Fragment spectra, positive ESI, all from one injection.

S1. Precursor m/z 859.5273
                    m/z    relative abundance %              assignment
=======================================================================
                283.020                     100
                577.632                      48
                599.643                      36
                841.649                       8
                617.632                       6
                469.425                       6             C29H57O4+
                603.462                       4
                595.408                       4
                621.437                       4
                413.350                       4
Interpretation: Likely the lipid PI 34:1 (C43H81O13P, [M+Na]+). Estimated probability 0.73. RT = 2836 s

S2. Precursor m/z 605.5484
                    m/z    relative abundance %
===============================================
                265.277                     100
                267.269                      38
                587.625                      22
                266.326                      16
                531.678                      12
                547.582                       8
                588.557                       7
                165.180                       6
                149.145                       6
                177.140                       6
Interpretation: The ion is C39H73O4+. This scan alone may not settle the call. Some main peaks are unassigned, so the spectrum may be mixed. RT = 2853 s

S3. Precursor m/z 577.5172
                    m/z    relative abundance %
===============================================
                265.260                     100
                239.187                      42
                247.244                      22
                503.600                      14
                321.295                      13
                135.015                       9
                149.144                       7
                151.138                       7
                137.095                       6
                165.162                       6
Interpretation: Best ion formula, uncertain: C37H69O4+. Some main peaks are unassigned, so the spectrum may be mixed. RT = 2866 s

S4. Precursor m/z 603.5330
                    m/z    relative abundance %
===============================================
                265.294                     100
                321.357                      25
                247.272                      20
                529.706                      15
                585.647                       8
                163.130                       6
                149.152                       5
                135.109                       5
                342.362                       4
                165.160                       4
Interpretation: Best ion formula, uncertain: C39H71O4+. Some main peaks are unassigned, so the spectrum may be mixed. RT = 2870 s

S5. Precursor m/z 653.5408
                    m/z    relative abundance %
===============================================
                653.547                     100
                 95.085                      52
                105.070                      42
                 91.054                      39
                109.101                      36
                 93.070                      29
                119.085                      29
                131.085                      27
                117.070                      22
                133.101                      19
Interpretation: By mass alone: 133.101 C10H13+, 131.085 C10H11+, 119.085 C9H11+, 117.070 C9H9+, 109.101 C8H13+, 105.070 C8H9+, 95.085 C7H11+, 93.070 C7H9+, 91.054 C7H7+. Often a marker: 91.054 (benzyl or tropylium); isomers are possible. No formula scored well. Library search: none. RT = 2870 s

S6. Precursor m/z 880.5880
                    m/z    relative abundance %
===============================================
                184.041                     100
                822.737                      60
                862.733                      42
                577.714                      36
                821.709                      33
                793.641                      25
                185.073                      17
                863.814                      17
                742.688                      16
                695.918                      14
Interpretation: Best ion formula, uncertain: C45H87NO13P+. Some main peaks are unassigned, so the spectrum may be mixed. RT = 2886 s

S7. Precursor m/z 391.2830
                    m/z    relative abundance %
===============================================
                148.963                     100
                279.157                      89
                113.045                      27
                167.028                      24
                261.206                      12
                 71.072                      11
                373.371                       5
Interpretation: Ion C24H39O4+, likely [M+H]+ of C24H38O4; structure open. Some main peaks are unassigned, so the spectrum may be mixed. RT = 2895 s

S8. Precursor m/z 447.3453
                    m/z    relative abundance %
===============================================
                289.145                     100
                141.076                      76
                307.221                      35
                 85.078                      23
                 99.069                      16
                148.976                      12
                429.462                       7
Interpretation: Best ion formula, uncertain: C28H47O4+. Some main peaks are unassigned, so the spectrum may be mixed. RT = 2929 s

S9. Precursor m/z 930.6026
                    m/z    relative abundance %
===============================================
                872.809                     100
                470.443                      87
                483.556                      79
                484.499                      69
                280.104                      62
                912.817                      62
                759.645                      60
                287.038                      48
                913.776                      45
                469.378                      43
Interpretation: Best ion formula, uncertain: C49H89NO13P+. Some main peaks are unassigned, so the spectrum may be mixed. RT = 2967 s

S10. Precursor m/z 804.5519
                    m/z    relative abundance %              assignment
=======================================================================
                184.036                     100            C4H11NO5P+
                745.676                      15
                744.649                      14
                786.823                      11
                785.776                       5
Interpretation: Ion C46H79NO8P+, likely [M+H]+ of C46H78NO8P; structure open. Class: Glycerophospholipids. Estimated probability 0.71. RT = 2971 s

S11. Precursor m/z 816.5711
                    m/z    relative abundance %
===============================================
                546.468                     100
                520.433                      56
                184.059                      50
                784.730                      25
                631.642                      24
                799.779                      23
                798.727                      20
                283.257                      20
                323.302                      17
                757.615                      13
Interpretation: Best ion formula, uncertain: C44H83NO10P+. RT = 2992 s

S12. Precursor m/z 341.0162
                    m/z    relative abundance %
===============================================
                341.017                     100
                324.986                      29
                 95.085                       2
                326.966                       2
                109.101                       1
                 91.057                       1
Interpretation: By mass alone: 95.085 C7H11+. Ranked ion formulas (unconfirmed): C10H13O11S+ 0.43; C14H14ClN2O2S2+ 0.22. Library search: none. RT = 3006 s

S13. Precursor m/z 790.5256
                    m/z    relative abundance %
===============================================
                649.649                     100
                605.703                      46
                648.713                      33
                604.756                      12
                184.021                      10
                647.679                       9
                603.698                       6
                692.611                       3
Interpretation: Best ion formula, uncertain: C45H75NO8P+. What was isolated is the M+2 isotope of that ion. RT = 3023 s

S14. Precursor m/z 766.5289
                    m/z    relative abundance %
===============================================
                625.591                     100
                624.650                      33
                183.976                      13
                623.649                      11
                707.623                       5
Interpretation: Best ion formula, uncertain: C43H75NO8P+. What was isolated is the M+2 isotope of that ion. RT = 3071 s

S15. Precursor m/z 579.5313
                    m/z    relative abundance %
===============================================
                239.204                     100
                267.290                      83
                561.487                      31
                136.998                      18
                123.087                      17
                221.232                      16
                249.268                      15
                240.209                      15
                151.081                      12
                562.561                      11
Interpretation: The ion is C37H71O4+. This scan alone may not settle the call. RT = 3087 s

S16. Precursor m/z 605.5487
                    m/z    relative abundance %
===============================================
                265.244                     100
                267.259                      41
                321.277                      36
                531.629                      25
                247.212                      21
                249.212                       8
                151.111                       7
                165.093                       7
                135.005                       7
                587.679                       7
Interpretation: The ion is C39H73O4+. This scan alone may not settle the call. Some main peaks are unassigned, so the spectrum may be mixed. RT = 3090 s

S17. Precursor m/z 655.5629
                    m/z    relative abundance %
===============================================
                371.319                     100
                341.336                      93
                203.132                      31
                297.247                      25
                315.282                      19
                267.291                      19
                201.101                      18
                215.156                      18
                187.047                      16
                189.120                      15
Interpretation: The ion is C43H75O4+. This scan alone may not settle the call. Some main peaks are unassigned, so the spectrum may be mixed. RT = 3096 s

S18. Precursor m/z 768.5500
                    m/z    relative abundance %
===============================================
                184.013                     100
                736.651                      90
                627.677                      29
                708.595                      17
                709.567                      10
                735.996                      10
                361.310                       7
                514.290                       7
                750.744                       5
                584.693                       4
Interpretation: Best ion formula, uncertain: C43H79NO8P+. Some main peaks are unassigned, so the spectrum may be mixed. RT = 3121 s

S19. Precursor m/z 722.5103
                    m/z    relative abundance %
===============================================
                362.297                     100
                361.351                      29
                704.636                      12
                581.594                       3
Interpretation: The ion is C41H73NO7P+. This scan alone may not settle the call. Estimated probability 0.98. RT = 3143 s

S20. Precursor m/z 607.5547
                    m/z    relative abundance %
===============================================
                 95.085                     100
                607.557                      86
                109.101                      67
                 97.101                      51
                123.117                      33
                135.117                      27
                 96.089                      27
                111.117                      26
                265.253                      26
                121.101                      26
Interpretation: Best ion formula, uncertain: C39H73O4+. RT = 3146 s

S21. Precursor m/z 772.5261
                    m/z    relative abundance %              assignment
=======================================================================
                388.322                     100            C25H42NO2+
                385.361                      33
                754.688                      12
                184.043                      11
                631.602                       5
Interpretation: The ion is C45H75NO7P+. Class: Glycerophospholipids. This scan alone may not settle the call. Estimated probability 0.97. RT = 3151 s

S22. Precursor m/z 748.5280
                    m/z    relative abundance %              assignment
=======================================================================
                388.340                     100            C22H46NO4+
                361.384                      25               C26H49+
                730.699                      13
                607.655                       5
                388.943                       3
Interpretation: The ion is C43H75NO7P+. This scan alone may not settle the call. Estimated probability 0.97. RT = 3191 s

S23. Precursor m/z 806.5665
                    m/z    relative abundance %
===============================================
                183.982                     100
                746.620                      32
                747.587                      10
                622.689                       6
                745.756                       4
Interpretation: Best ion formula, uncertain: C46H81NO8P+. This scan alone may not settle the call. Some main peaks are unassigned, so the spectrum may be mixed. RT = 3194 s

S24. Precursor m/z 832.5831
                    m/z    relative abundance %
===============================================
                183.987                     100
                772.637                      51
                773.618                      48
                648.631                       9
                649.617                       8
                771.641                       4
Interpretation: Best ion formula, uncertain: C48H83NO8P+. RT = 3204 s

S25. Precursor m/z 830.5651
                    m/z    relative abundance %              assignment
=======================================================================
                647.500                     100
                146.982                      47            C2H5NaO4P+
                184.073                      20
                625.518                      17
                771.492                      12 C43H73NaO8P+ (C3H9N lost)
                339.289                       8             C21H39O3+
                489.237                       4          C25H39NaO6P+
Interpretation: Ion C46H82NNaO8P+, likely [M+Na]+ of C46H82NO8P; structure open. Estimated probability 0.78. RT = 3219 s

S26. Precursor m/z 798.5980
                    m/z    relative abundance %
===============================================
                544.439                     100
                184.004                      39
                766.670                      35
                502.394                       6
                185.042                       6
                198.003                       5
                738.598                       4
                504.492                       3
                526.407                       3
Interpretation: Ion C45H85NO8P+, likely [M+H]+ of C45H84NO8P; structure open. Class: Glycerophospholipids. This scan alone may not settle the call. Estimated probability 0.92. RT = 3267 s

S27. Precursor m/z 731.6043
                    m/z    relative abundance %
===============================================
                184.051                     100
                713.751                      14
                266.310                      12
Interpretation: Ranked ion formulas (unconfirmed): C41H84N2O6P+ 0.12. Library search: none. RT = 3280 s

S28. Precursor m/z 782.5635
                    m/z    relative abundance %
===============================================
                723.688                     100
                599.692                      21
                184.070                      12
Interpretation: The ion is C42H82NNaO8P+. This scan alone may not settle the call. Some main peaks are unassigned, so the spectrum may be mixed. RT = 3325 s

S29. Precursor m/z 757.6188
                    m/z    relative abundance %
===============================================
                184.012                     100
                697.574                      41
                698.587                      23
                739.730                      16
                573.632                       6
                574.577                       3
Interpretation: Ranked ion formulas (unconfirmed): C43H86N2O6P+ 0.21. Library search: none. RT = 3327 s

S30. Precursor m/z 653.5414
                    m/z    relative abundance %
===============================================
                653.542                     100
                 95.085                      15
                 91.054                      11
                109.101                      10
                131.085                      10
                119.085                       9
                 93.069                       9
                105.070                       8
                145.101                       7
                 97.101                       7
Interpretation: By mass alone: 145.101 C11H13+, 131.085 C10H11+, 119.085 C9H11+, 109.101 C8H13+, 105.070 C8H9+, 97.101 C7H13+, 95.085 C7H11+, 93.069 C7H9+, 91.054 C7H7+. Often a marker: 91.054 (benzyl or tropylium); isomers are possible. No formula scored well. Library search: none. RT = 3372 s

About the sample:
Species: Papio anubis
Acquired on: LTQ Orbitrap Velos (Thermo Scientific)
Run details: material: fetal cardiac tissue
Project: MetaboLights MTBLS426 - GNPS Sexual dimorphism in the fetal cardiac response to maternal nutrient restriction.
Tags: Papio anubis
Repository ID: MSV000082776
